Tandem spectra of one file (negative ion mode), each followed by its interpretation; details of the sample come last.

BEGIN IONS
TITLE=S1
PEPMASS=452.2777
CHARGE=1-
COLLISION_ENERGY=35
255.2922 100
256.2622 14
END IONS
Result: Tentative composition C21H43NO7P-. RT = 5068 s

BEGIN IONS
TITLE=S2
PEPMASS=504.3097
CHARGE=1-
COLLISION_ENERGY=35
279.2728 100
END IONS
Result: Tentative composition C25H47NO7P-. This ion alone may not settle the call. RT = 5068 s

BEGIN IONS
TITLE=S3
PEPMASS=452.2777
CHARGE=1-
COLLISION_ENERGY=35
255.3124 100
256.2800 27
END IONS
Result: Tentative composition C21H43NO7P-. RT = 5070 s

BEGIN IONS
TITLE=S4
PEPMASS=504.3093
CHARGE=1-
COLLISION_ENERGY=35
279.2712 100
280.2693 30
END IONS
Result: Composition C25H47NO7P-; not identified further. A better scan would help confirm this. RT = 5077 s

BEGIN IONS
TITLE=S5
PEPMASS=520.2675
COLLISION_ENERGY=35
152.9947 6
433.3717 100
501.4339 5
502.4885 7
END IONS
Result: Tentative composition C24H43NO9P-. Some main peaks are unassigned, so the spectrum may be mixed. RT = 5088 s

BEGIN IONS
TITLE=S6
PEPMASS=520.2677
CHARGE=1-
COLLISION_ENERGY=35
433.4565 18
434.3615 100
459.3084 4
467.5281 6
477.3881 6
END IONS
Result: Tentative composition C24H43NO9P-. A better scan would help confirm this. Some main peaks are unassigned, so the spectrum may be mixed. RT = 5095 s

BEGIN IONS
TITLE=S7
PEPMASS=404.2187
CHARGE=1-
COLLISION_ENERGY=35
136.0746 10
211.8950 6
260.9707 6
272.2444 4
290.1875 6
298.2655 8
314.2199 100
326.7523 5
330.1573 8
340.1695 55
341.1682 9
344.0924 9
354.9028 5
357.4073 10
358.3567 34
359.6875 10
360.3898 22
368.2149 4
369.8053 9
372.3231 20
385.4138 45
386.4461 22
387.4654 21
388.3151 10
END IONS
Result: Tentative composition C21H30N3O5-. Some main peaks are unassigned, so the spectrum may be mixed. RT = 5100 s

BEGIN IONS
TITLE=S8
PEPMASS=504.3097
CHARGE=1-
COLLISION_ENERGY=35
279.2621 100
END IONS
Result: Composition C25H47NO7P-; not identified further. A better scan would help confirm this. RT = 5101 s

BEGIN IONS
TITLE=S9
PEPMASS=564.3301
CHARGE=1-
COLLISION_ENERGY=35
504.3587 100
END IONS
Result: Composition C27H51NO9P-; not identified further. A better scan would help confirm this. RT = 5111 s

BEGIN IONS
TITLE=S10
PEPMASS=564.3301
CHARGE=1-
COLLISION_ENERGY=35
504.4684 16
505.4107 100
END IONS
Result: Composition C27H51NO9P-; not identified further. A better scan would help confirm this. Some main peaks are unassigned, so the spectrum may be mixed. RT = 5119 s

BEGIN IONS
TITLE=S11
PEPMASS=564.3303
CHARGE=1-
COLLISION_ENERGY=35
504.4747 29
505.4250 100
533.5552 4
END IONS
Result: Composition C27H51NO9P-; not identified further. A better scan would help confirm this. Some main peaks are unassigned, so the spectrum may be mixed. RT = 5121 s

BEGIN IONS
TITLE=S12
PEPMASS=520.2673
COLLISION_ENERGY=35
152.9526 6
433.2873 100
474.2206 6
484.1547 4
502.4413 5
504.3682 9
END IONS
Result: Tentative composition C24H43NO9P-. A better scan would help confirm this. Some main peaks are unassigned, so the spectrum may be mixed. The spectrum may be mixed. RT = 5122 s

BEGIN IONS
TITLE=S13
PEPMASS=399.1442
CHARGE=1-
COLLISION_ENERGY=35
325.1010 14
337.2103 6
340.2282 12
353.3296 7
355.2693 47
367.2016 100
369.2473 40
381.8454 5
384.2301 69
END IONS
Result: Tentative composition C22H23O7-. A better scan would help confirm this. Some main peaks are unassigned, so the spectrum may be mixed. RT = 5147 s

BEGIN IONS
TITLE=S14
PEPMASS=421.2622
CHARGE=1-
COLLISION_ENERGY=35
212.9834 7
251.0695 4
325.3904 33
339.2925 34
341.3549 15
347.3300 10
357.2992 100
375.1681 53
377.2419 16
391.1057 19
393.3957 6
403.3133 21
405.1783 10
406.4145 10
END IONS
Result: Tentative composition C21H41O6S-. Some main peaks are unassigned, so the spectrum may be mixed. RT = 5155 s

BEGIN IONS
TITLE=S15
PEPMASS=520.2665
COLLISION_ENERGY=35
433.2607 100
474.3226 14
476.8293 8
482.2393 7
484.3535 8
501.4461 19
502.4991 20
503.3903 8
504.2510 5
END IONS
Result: Ranked ion formulas (unconfirmed): C24H43NO9P- 0.18; C26H38N3O8- 0.09. The spectrum may be mixed. RT = 5162 s

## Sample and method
Listed for the study as a whole: Petroselinum crispum, blank sample
MS platform: LTQ-FT (Thermo Fisher Scientific)
Sample: treatment: cultivation shelf grown; cultivar: Paramount; organism: Petroselinum crispum; tissue: root
Data set: LC-MS analysis of parsley
